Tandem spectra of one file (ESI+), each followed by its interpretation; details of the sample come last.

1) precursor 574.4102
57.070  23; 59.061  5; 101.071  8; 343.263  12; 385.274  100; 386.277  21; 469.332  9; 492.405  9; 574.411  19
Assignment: Small ions: 101.071 C4H9N2O+, 57.070 C4H9+. Retention time: 5.6 min.

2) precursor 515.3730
57.070  100 (C4H9+); 59.061  22; 74.097  8; 139.112  53 (C9H15O+); 167.107  90 (C10H15O2+); 219.139  11 (C14H19O2+); 233.154  8 (C15H21O2+); 233.190  7 (C16H25O+); 273.185  9 (C18H25O2+); 274.193  8; 275.200  29 (C18H27O2+); 303.269  10 (C21H35O+); 304.239  17 (C20H32O2+•); 311.236  9 (C22H31O+); 331.263  15 (C22H35O2+); 363.173  11; 413.307  7 (C27H41O3+); 481.333  7 (C31H45O4+)
Assignment: Best ion formula, uncertain: C32H51O5+. Confidence 0.81. Retention time: 5.6 min.

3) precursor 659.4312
221.118  44 (C13H17O3+); 233.154  100 (C15H21O2+); 234.157  7; 409.274  24 (C27H37O3+)
Assignment: [M+H]+ of C42H58O6, probably Fucoxanthin, CC(=O)OC1CC(C)(C)C(=C=CC(C)=CC=CC(C)=CC=CC=C(C)C=CC=C(C)C(=O)CC23OC2(C)CC(O)CC3(C)C)C(C)(O)C1. Class: Prenol lipids. A better scan would help confirm this. Confidence 0.74. Retention time: 5.6 min.
Possible structures for C42H58O6 [M+H]+ (probability): Fucoxanthin, CC(=O)OC1CC(C)(C)C(=C=CC(C)=CC=CC(C)=CC=CC=C(C)C=CC=C(C)C(=O)CC23OC2(C)CC(O)CC3(C)C)C(C)(O)C1 (0.74); none of these (0.26)

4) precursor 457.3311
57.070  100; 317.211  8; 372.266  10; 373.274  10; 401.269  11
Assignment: Neutral losses: C4H8 to 401.269. Tentative formulas, best first: C29H45O4+ 0.83. Under C29H45O4+: fragments: 401.269 C25H37O4+, 373.274 C24H37O3+, 317.211 C20H29O3+, 57.070 C4H9+. Retention time: 5.6 min.

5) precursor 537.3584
57.070  31 (C4H9+); 233.154  100 (C15H21O2+); 234.158  7; 281.295  20; 282.279  77; 299.306  19; 463.285  29 (C30H39O4+); 464.286  5
Assignment: Best ion formula, uncertain: C34H49O5+. Confidence 0.66. Retention time: 5.6 min.

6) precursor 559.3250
57.070  75 (C4H9+); 127.076  18 (C7H11O2+); 149.058  17 (C7H10NaO2+); 193.123  19 (C12H17O2+); 227.105  11 (C13H16NaO2+); 235.133  17 (C14H19O3+); 249.185  29 (C16H25O2+); 271.167  31 (C16H24NaO2+); 289.177  85 (C16H26NaO3+); 290.187  29; 291.195  15; 373.236  54; 397.236  88 (C23H34NaO4+); 415.246  96; 416.249  11; 499.304  100 (C28H44NaO6+); 500.306  12; 559.326  32 (precursor)
Assignment: Ion C30H48NaO8+, likely [M+Na]+ of C30H48O8; structure open. Confidence 0.85. Retention time: 5.7 min.

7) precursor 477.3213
57.070  100 (C4H9+); 127.076  60 (C7H11O2+); 137.060  9 (C8H9O2+); 175.112  5 (C12H15O+); 193.123  36 (C12H17O2+); 217.123  52 (C14H17O2+); 235.133  15 (C14H19O3+); 249.185  42 (C16H25O2+); 273.185  5 (C18H25O2+); 275.164  8 (C17H23O3+); 290.187  58 (C18H26O3+•); 291.194  19 (C18H27O3+); 319.191  8 (C19H27O4+); 357.244  5 (C23H33O3+); 375.253  5 (C23H35O4+)
Assignment: Best ion formula, uncertain: C28H45O6+. Confidence 0.65. Retention time: 5.7 min.

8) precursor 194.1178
57.070  7 (C4H9+); 58.066  18 (C3H8N+); 89.060  3; 107.049  3 (C7H7O+); 135.044  52 (C8H7O2+); 135.091  3; 136.047  3; 137.060  3 (C8H9O2+); 177.091  2 (C11H13O2+); 194.117  100 (precursor)
Assignment: Ion C11H16NO2+, likely [M]+ of C11H16NO2; structure open. Confidence 0.85. Retention time: 5.7 min.
Possible structures for C11H16NO2 [M]+ (probability): (4-carboxyphenyl)methyl-trimethylazanium, C[N+](C)(C)Cc1ccc(C(=O)O)cc1 (0.57); (3-carboxyphenyl)methyl-trimethylazanium, C[N+](C)(C)Cc1cccc(C(=O)O)c1 (0.06); none of these (0.37)

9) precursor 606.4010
57.070  74 (C4H9+); 97.065  10 (C6H9O+); 123.117  15 (C9H15+); 135.117  43 (C10H15+); 137.096  14 (C9H13O+); 165.128  18 (C11H17O+); 177.128  7 (C12H17O+); 179.107  100 (C11H15O2+); 181.122  8 (C11H17O2+); 193.123  83 (C12H17O2+); 194.126  5; 221.190  61 (C15H25O+); 222.194  6; 233.154  12 (C15H21O2+); 233.190  16 (C16H25O+); 239.128  12 (C13H19O4+); 301.178  8; 447.348  6 (C28H47O4+)
Assignment: Best ion formula, uncertain: C34H56NO8+. Confidence 0.55. Retention time: 5.7 min.

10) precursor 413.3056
57.070  15 (C4H9+); 69.070  10 (C5H9+); 71.086  4 (C5H11+); 83.086  3 (C6H11+); 85.101  3 (C6H13+); 137.060  2 (C8H9O2+); 173.096  4 (C12H13O+); 191.107  4 (C12H15O2+); 192.110  5; 271.170  5 (C18H23O2+); 355.227  10 (C23H31O3+); 356.230  5; 357.242  4 (C23H33O3+); 370.251  56 (C24H34O3+•); 371.254  39; 372.258  4; 395.294  7 (C27H39O2+); 413.306  100 (precursor)
Assignment: Best ion formula, uncertain: C27H41O3+. Confidence 0.81. Retention time: 5.7 min.
Possible structures for C27H40O3 [M+H]+ (probability): CC(C)CCCC(C)C1CCC2C3C4OCC5(CCC(=O)C=C5C4=O)C3CCC12C (0.14); CC(C)CCCC(C)C1CCC2C3CC(=O)C4C(=O)C=CC(=O)C4(C)C3CCC12C (0.07); none of these (0.79)

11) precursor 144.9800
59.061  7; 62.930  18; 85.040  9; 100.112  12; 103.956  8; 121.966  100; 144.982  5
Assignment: Likely inorganic or metal-containing ion. A better scan would help confirm this. Confidence 0.74. Retention time: 5.7 min.

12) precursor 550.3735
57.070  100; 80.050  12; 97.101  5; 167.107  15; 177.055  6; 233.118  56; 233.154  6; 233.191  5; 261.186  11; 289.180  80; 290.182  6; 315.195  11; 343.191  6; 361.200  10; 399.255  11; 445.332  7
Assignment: Small ions: 97.101 C7H13+, 80.050 C5H6N+, 57.070 C4H9+. Retention time: 5.7 min.

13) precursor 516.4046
57.070  49 (C4H9+); 195.138  7 (C12H19O2+); 311.200  6; 367.264  41; 368.267  8; 453.337  100 (C30H45O3+); 454.340  21
Assignment: Ion C32H54NO4+, likely [M+NH4]+ of C32H50O4; structure open. Confidence 0.87. Retention time: 5.7 min.

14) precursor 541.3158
57.070  59 (C4H9+); 175.149  8 (C13H19+); 177.128  8 (C12H17O+); 233.154  18 (C15H21O2+); 233.191  8 (C16H25O+); 309.230  9; 315.158  37 (C19H23O4+); 357.169  13 (C21H25O5+); 371.224  4 (C23H31O4+); 381.206  17 (C24H29O4+); 395.222  100 (C25H31O4+); 396.227  12; 399.218  22 (C24H31O5+); 421.274  4 (C28H37O3+); 453.299  30 (C29H41O4+); 495.309  18 (C31H43O5+); 541.311  46 (precursor)
Assignment: Best ion formula, uncertain: C32H45O7+. Confidence 0.82. Retention time: 5.8 min.

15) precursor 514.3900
57.070  93 (C4H9+); 147.081  14 (C10H11O+); 175.112  8 (C12H15O+); 177.128  76 (C12H17O+); 207.102  40 (C12H15O3+); 208.109  8; 219.175  74 (C15H23O+); 220.178  18; 233.155  13 (C15H21O2+); 233.190  28 (C16H25O+); 234.197  15 (C16H26O+•); 235.169  100 (C15H23O2+); 236.172  8; 263.164  14 (C16H23O3+); 273.112  60 (C16H17O4+); 329.175  76 (C20H25O4+); 385.237  28 (C24H33O4+); 453.336  8 (C30H45O3+)
Assignment: Best ion formula, uncertain: C32H52NO4+. A better scan would help confirm this. Confidence 0.69. Retention time: 5.8 min.

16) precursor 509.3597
149.057  7 (C7H10NaO2+); 233.190  100 (C16H25O+); 234.194  9; 277.177  37 (C15H26NaO3+); 509.362  17 (precursor)
Assignment: Best ion formula, uncertain: C31H50NaO4+. Confidence 0.54. Retention time: 5.8 min.

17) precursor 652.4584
57.070  100 (C4H9+); 59.061  13; 167.107  7 (C10H15O2+); 181.122  32 (C11H17O2+); 195.138  6 (C12H19O2+); 219.175  17 (C15H23O+); 233.154  27 (C15H21O2+); 233.189  11 (C16H25O+); 234.158  7; 305.151  6; 361.219  6 (C25H29O2+); 385.216  7; 441.279  7; 457.275  12; 513.337  6; 599.409  7 (C40H55O4+); 617.421  40 (C40H57O5+); 618.423  8
Assignment: Best ion formula, uncertain: C40H62NO6+. A better scan would help confirm this. Confidence 0.63. Retention time: 5.8 min.

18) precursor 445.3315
57.070  12 (C4H9+); 69.070  9 (C5H9+); 233.154  28 (C15H21O2+); 287.164  7 (C18H23O3+); 301.179  11 (C19H25O3+); 301.216  12 (C20H29O2+); 315.196  6 (C20H27O3+); 329.211  24 (C21H29O3+); 413.305  100 (C27H41O3+); 414.309  15
Assignment: Ion C28H45O4+, likely [M+H]+ of C28H44O4; structure open. Confidence 0.75. Retention time: 5.8 min.

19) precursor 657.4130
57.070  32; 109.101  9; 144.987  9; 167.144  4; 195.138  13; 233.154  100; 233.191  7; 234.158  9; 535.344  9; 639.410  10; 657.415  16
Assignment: Small ions: 109.101 C8H13+, 57.070 C4H9+. Retention time: 5.8 min.

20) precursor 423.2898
57.070  21 (C4H9+); 395.295  100 (C27H39O2+); 396.298  16
Assignment: Best ion formula, uncertain: C28H39O3+. Confidence 0.82. Retention time: 5.8 min.

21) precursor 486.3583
57.070  75 (C4H9+); 58.074  4; 71.086  5 (C5H11+); 233.154  6 (C15H21O2+); 273.185  6 (C18H25O2+); 283.169  10 (C19H23O2+); 285.222  7 (C20H29O+); 339.233  9 (C23H31O2+); 381.280  13 (C26H37O2+); 382.283  8; 395.295  100 (C27H39O2+); 396.298  15; 423.290  35 (C28H39O3+); 424.292  5; 467.354  6
Assignment: Ion C30H48NO4+, likely [M+NH4]+ of C30H44O4; structure open. Confidence 0.73. Retention time: 5.8 min.

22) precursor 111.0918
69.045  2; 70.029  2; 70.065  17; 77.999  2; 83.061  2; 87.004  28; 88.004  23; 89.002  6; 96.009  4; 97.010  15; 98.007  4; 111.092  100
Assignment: The ion is C6H11N2+. A better scan would help confirm this. Retention time: 5.8 min.

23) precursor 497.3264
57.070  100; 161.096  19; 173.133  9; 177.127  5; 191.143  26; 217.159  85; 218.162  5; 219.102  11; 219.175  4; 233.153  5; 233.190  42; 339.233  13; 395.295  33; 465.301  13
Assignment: Neutral losses: CH4O to 465.301. Tentative formulas, best first: C31H45O5+ 0.61. Under C31H45O5+: fragments: 465.301 C30H41O4+, 395.295 C27H39O2+, 339.233 C23H31O2+, 233.190 C16H25O+, 233.153 C15H21O2+, 219.175 C15H23O+, 219.102 C13H15O3+, 217.159 C15H21O+, 191.143 C13H19O+, 177.127 C12H17O+, 173.133 C13H17+, 161.096 C11H13O+, 57.070 C4H9+. Retention time: 5.9 min.

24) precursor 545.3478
57.070  100 (C4H9+); 59.061  43; 97.065  7 (C6H9O+); 101.071  10; 153.092  7 (C9H13O2+); 209.117  8 (C12H17O3+); 233.155  6 (C15H21O2+); 233.190  9 (C16H25O+); 327.196  7 (C21H27O3+); 357.245  4; 385.277  13
Assignment: Best ion formula, uncertain: C32H49O7+. A better scan would help confirm this. Confidence 0.81. Retention time: 5.9 min.

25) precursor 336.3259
55.055  32 (C4H7+); 57.070  37 (C4H9+); 67.055  48 (C5H7+); 69.070  75 (C5H9+); 81.070  98 (C6H9+); 83.086  65 (C6H11+); 93.070  24 (C7H9+); 95.086  100 (C7H11+); 97.101  63 (C7H13+); 107.086  24 (C8H11+); 109.101  72 (C8H13+); 111.117  23 (C8H15+); 121.101  34 (C9H13+); 123.117  39 (C9H15+); 135.117  31 (C10H15+); 301.289  34 (C22H37+); 319.300  97 (C22H39O+); 336.325  41 (precursor)
Assignment: A weak lead: FA 22:2 amide, C22H41NO, [M+H]+. Confidence 0.61. Retention time: 5.9 min.

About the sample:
Source given for the study: environmental samples
Acquired on: Q Exactive
Preparation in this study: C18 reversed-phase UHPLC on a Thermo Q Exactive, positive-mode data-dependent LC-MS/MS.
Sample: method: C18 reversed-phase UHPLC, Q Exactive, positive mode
Title: EMP 500 Metabolomics
Tags: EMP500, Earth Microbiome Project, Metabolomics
